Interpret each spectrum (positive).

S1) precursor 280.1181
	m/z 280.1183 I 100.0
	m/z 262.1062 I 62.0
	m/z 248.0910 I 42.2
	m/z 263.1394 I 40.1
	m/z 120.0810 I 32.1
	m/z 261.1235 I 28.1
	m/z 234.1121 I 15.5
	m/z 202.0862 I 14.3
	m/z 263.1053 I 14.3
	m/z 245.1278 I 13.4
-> C14H18NO5+; most likely C14H17NO5 as [M+H]+. No structure assigned. Elutes at 204 s.

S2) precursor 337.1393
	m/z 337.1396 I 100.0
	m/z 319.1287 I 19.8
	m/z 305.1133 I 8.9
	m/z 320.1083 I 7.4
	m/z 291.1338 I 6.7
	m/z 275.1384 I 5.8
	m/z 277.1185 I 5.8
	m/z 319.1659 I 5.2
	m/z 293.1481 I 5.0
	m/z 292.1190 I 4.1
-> Ion formula probably C16H21N2O6+. A better scan would help confirm this. Confidence 0.86. Elutes at 205 s.
Peak assignments: 337.1396 precursor | 319.1287 C16H19N2O5+ (H2O lost) | 305.1133 C15H17N2O5+ (CH4O lost) | 292.1190 C15H18NO5+ (CH3NO lost) | 291.1338 C15H19N2O4+ (CH2O2 lost) | 277.1185 C14H17N2O4+ (C2H4O2 lost)

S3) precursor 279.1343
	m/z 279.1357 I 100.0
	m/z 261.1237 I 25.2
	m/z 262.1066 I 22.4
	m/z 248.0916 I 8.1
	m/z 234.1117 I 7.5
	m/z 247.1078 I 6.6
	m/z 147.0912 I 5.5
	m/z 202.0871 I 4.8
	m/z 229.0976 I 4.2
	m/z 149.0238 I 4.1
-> Ion formula probably C14H19N2O4+. Confidence 0.86. Elutes at 205 s.
Peak assignments: 279.1357 precursor | 261.1237 C14H17N2O3+ (H2O lost) | 248.0916 C13H14NO4+ (CH5N lost) | 247.1078 C13H15N2O3+ (CH4O lost) | 229.0976 C13H13N2O2+ (CH6O2 lost) | 202.0871 C12H12NO2+ (C2H7NO2 lost) | 149.0238 C8H5O3+ (C6H14N2O lost) | 147.0912 C9H11N2+ (C5H8O4 lost)

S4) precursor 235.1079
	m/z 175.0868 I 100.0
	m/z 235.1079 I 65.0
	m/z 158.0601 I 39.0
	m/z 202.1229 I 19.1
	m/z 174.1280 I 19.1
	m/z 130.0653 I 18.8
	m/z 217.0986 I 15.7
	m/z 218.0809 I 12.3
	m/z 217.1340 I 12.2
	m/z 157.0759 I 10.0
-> C12H15N2O3+; most likely C12H14N2O3 as [M+H]+. No structure assigned. Confidence 0.87. Elutes at 206 s.
Candidates for C12H14N2O3 [M+H]+, with the chance of each: 15% COC(=O)C(N)CC1C(=O)Nc2ccccc21 (in silico) | 5% COC(=O)CC1c2ccccc2NC(=O)C1N | 5% COC(=O)C1CC2c3ccccc3NOC2N1 | 5% COC(=O)C1CC2(O)c3ccccc3NC2N1 | 70% other
Peak assignments: 235.1079 precursor | 218.0809 C12H12NO3+ (NH3 lost) | 217.0986 C12H13N2O2+ (H2O lost) | 175.0868 C10H11N2O+ (C2H4O2 lost) | 158.0601 C10H8NO+ (C2H7NO2 lost) | 157.0759 C10H9N2+ (C2H6O3 lost) | 130.0653 C9H8N+ (C3H7NO3 lost)

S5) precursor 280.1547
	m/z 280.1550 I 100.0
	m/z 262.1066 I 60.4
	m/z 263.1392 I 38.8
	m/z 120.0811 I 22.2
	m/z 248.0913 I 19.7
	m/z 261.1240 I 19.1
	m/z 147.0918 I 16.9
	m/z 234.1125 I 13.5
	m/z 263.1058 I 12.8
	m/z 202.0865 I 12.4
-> Ion formula probably C15H22NO4+. Elutes at 206 s.

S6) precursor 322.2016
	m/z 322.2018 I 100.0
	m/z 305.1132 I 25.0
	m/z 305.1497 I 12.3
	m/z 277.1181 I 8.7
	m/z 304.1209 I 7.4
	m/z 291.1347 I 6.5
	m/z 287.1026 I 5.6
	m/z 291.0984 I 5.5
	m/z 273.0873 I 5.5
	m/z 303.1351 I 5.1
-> Ion formula probably C18H28NO4+. Elutes at 207 s.

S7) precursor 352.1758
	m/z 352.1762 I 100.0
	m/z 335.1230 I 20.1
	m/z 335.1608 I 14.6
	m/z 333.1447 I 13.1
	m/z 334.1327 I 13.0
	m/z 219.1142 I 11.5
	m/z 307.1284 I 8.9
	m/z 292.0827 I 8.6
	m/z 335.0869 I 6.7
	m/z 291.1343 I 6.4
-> No confident formula. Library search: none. Elutes at 207 s.

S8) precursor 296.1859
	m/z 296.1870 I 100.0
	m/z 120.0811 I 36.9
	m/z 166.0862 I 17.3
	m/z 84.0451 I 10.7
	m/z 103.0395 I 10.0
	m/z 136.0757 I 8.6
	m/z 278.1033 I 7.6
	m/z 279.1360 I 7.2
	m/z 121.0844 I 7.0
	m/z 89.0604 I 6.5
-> C16H26NO4+; most likely C16H25NO4 as [M+H]+. No structure assigned. Confidence 0.83. Elutes at 208 s.
Peak assignments: 296.1870 precursor | 166.0862 C9H12NO2+ (C7H14O2 lost) | 136.0757 C8H10NO+ (C8H16O3 lost) | 120.0811 C8H10N+ (C8H16O4 lost) | 103.0395 C4H7O3+ (C12H19NO lost) | 84.0451 C4H6NO+

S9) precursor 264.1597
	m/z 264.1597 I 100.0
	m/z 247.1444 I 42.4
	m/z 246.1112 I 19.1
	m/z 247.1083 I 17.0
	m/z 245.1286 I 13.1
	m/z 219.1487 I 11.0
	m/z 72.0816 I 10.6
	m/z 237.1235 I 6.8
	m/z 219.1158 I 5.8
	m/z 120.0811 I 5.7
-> C15H22NO3+; most likely C15H21NO3 as [M+H]+. No structure assigned. Elutes at 208 s.

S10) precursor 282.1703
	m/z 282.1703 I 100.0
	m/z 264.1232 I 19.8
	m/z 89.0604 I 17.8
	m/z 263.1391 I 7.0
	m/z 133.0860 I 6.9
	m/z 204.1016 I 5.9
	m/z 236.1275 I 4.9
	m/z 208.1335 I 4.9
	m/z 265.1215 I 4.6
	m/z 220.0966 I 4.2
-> C15H24NO4+; most likely C15H23NO4 as [M+H]+. No structure assigned. Confidence 0.78. Elutes at 208 s.
Peak assignments: 282.1703 precursor | 220.0966 C12H14NO3+ (C3H10O lost) | 208.1335 C12H18NO2+ (C3H6O2 lost) | 204.1016 C12H14NO2+ (C3H10O2 lost)

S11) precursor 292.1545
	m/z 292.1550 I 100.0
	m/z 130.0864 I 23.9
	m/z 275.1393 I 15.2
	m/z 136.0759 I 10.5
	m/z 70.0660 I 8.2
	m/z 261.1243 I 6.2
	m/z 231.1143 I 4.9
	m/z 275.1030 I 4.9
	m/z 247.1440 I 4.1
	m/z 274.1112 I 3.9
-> Ion formula probably C16H22NO4+. Confidence 0.72. Elutes at 208 s.
Peak assignments: 292.1550 precursor | 136.0759 C8H10NO+ (C8H12O3 lost) | 130.0864 C6H12NO2+ (C10H10O2 lost) | 70.0660 C4H8N+

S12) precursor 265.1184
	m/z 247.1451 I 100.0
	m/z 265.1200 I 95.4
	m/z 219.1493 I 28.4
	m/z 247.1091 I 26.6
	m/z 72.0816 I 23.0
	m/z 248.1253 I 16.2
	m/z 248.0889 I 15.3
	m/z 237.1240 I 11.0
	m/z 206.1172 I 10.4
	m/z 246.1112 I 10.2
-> The ion is C13H17N2O4+. Elutes at 209 s.

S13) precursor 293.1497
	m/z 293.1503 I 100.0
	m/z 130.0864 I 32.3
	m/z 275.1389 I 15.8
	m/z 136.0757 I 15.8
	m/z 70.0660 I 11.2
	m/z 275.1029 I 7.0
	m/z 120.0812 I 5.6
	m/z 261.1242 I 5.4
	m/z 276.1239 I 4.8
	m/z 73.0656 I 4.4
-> Ion formula probably C15H21N2O4+. Confidence 0.84. Elutes at 209 s.
Peak assignments: 293.1503 precursor | 276.1239 C15H18NO4+ (NH3 lost) | 275.1389 C15H19N2O3+ (H2O lost) | 261.1242 C14H17N2O3+ (CH4O lost) | 136.0757 C8H10NO+ (C7H11NO3 lost) | 130.0864 C6H12NO2+ (C9H9NO2 lost) | 120.0812 C8H10N+ (C7H11NO4 lost) | 73.0656 C4H9O+ | 70.0660 C4H8N+

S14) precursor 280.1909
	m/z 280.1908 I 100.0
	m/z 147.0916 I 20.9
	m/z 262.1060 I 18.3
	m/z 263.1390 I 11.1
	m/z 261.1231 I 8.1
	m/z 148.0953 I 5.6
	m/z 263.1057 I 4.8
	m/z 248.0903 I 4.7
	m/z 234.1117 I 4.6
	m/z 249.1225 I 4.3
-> No confident formula. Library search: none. Elutes at 210 s.

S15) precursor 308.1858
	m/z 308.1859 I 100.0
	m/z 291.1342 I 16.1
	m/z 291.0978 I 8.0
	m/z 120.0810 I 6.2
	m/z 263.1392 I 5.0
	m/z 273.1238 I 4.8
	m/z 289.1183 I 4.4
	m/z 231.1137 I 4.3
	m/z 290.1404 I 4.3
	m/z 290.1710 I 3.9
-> Ion formula probably C17H26NO4+. This ion alone may not settle the call. Elutes at 210 s.

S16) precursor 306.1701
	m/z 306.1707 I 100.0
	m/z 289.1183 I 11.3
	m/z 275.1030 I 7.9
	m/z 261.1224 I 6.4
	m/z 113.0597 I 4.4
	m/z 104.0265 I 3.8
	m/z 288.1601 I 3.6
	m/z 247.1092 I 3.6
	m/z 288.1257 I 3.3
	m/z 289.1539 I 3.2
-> Ion formula probably C17H24NO4+. A better scan would help confirm this. Confidence 0.80. Elutes at 210 s.
Peak assignments: 306.1707 precursor | 288.1601 C17H22NO3+ (H2O lost) | 113.0597 C6H9O2+ (C11H15NO2 lost) | 104.0265 C7H4O+•

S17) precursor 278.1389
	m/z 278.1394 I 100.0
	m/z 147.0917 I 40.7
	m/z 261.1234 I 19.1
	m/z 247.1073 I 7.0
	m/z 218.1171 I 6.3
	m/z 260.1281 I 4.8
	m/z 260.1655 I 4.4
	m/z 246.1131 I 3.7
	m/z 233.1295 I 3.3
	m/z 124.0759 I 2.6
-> Ion formula probably C15H20NO4+. A better scan would help confirm this. Elutes at 211 s.

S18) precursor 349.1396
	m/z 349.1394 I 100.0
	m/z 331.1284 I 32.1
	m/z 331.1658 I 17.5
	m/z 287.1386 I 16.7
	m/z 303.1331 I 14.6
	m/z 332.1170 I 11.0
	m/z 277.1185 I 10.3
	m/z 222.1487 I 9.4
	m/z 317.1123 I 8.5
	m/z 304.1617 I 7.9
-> Ion formula probably C17H21N2O6+. Elutes at 212 s.

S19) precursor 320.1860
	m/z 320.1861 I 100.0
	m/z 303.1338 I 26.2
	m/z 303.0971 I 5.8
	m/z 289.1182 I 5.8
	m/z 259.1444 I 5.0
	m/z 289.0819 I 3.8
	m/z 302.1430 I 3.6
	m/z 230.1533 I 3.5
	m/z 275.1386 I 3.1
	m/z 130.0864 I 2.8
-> Reads as metal adduct ion. Confidence 0.52. Elutes at 212 s.

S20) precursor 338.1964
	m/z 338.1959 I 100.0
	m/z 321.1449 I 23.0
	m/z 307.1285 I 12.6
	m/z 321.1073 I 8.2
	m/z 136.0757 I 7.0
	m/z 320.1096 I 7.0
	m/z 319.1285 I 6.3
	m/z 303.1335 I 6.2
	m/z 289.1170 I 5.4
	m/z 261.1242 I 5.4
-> The ion is C18H28NO5+. A better scan would help confirm this. Elutes at 213 s.

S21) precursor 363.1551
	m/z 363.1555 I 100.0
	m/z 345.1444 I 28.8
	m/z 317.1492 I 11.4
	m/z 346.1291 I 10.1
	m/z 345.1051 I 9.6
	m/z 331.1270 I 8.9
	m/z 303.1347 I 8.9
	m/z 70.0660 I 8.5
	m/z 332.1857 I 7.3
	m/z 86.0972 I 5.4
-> Ion formula probably C18H23N2O6+. Confidence 0.84. Elutes at 213 s.
Peak assignments: 363.1555 precursor | 346.1291 C18H20NO6+ (NH3 lost) | 345.1444 C18H21N2O5+ (H2O lost) | 303.1347 C16H19N2O4+ (C2H4O2 lost) | 86.0972 C5H12N+ | 70.0660 C4H8N+

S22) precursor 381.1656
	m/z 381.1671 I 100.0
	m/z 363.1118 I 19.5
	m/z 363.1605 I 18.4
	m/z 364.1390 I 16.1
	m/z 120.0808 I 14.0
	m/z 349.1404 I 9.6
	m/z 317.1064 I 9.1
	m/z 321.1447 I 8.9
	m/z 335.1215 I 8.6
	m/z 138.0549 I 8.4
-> Reads as calcium adduct ion (CaC18H31NO3S+). Confidence 0.50. Elutes at 214 s.

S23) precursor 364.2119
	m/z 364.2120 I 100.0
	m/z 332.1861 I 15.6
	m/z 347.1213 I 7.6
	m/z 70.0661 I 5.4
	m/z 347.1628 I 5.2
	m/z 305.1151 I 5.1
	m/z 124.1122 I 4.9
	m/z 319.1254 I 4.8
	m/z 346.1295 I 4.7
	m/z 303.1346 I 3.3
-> C20H30NO5+; most likely C20H29NO5 as [M+H]+. No structure assigned. A better scan would help confirm this. Confidence 0.78. Elutes at 216 s.
Peak assignments: 364.2120 precursor | 332.1861 C19H26NO4+ (CH4O lost) | 124.1122 C8H14N+ | 70.0661 C4H8N+

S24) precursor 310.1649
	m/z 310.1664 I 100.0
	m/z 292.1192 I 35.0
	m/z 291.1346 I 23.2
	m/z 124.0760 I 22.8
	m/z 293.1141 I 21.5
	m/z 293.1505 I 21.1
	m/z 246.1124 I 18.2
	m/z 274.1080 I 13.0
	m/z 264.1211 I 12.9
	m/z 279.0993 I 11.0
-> Ion formula probably C16H24NO5+. Elutes at 216 s.

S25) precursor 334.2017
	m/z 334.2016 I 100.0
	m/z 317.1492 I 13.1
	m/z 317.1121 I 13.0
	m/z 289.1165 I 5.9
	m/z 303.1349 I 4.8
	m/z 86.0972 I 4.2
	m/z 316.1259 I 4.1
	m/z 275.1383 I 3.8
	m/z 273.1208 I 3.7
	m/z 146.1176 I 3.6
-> Ion formula probably C19H28NO4+. A better scan would help confirm this. Elutes at 217 s.

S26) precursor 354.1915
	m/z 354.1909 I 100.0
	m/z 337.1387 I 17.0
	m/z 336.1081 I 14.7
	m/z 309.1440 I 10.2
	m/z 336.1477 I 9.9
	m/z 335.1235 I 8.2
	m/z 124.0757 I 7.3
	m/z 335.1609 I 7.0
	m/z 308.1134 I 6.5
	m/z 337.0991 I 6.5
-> Low-mass fragments fit 124.0757 C7H10NO+. No confident formula. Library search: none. Elutes at 217 s.

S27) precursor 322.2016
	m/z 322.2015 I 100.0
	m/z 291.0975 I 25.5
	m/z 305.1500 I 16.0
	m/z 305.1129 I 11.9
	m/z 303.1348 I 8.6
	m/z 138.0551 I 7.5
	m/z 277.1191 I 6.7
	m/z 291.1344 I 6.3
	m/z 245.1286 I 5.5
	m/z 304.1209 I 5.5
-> Ion formula probably C18H28NO4+. Elutes at 218 s.

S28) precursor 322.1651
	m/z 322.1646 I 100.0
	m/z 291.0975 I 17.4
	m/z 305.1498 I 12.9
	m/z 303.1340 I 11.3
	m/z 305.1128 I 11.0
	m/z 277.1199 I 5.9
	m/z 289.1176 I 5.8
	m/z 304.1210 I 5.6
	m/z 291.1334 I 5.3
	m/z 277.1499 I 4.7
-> Reads as metal adduct ion. Confidence 0.59. Elutes at 219 s.

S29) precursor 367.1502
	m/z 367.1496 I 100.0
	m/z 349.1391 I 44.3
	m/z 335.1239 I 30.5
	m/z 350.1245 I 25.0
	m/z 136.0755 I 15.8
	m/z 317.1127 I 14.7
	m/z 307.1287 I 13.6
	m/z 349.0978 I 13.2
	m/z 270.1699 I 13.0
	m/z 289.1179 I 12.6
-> Ion formula probably C17H23N2O7+. Confidence 0.56. Elutes at 219 s.
Peak assignments: 367.1496 precursor | 350.1245 C17H20NO7+ (NH3 lost) | 335.1239 C16H19N2O6+ (CH4O lost) | 307.1287 C15H19N2O5+ (C2H4O2 lost) | 136.0755 C8H10NO+

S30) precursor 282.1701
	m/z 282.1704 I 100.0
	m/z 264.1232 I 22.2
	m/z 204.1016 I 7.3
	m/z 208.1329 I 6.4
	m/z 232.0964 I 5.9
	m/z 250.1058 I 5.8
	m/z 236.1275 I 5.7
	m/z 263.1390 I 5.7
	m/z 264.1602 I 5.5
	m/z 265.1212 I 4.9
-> C15H24NO4+; most likely C15H23NO4 as [M+H]+. No structure assigned. Elutes at 219 s.

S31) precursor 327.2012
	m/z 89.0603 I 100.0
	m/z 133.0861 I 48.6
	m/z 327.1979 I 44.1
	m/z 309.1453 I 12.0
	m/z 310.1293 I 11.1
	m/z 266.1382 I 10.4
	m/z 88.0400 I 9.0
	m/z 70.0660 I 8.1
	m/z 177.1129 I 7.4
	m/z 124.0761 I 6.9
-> Likely heptaethylene glycol, OCCOCCOCCOCCOCCOCCOCCO or a close isomer (C14H30O8, [M+H]+). Confidence 0.79. Elutes at 220 s.
Candidates for C14H30O8 [M+H]+, with the chance of each: 13% heptaethylene glycol, OCCOCCOCCOCCOCCOCCOCCO | 87% other
Peak assignments: 177.1129 C8H17O4+ (C6H14O4 lost) | 89.0603 C4H9O2+

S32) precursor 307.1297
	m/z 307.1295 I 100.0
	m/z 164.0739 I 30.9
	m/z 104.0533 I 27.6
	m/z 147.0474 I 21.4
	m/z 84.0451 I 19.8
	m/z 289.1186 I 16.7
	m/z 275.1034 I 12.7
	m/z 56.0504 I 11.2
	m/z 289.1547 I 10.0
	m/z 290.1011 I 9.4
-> Ion formula probably C15H19N2O5+. A better scan would help confirm this. Confidence 0.79. Elutes at 221 s.
Peak assignments: 307.1295 precursor | 289.1186 C15H17N2O4+ (H2O lost) | 275.1034 C14H15N2O4+ (CH4O lost) | 84.0451 C4H6NO+ | 56.0504 C3H6N+

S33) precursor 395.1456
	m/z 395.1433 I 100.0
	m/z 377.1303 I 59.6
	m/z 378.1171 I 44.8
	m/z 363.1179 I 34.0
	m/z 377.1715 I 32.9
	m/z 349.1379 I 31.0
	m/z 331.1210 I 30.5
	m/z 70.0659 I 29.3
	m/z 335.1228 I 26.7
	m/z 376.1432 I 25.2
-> Low-mass fragments fit 70.0659 C4H8N+. Possible markers: 70.0659 (proline immonium). No confident formula. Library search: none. Elutes at 222 s.

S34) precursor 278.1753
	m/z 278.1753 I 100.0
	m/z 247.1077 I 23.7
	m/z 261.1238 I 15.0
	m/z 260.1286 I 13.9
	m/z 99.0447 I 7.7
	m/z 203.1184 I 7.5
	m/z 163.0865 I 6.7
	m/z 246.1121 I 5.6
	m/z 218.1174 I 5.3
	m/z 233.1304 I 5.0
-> Ion formula probably C16H24NO3+. Elutes at 222 s.

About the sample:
Listed for the study as a whole: Synechococcus, environmental samples
Instrument: Q Exactive
Method: Pos mode, MS2
Dataset: Dissolved organic matter and algal extract Interlab Study 2021
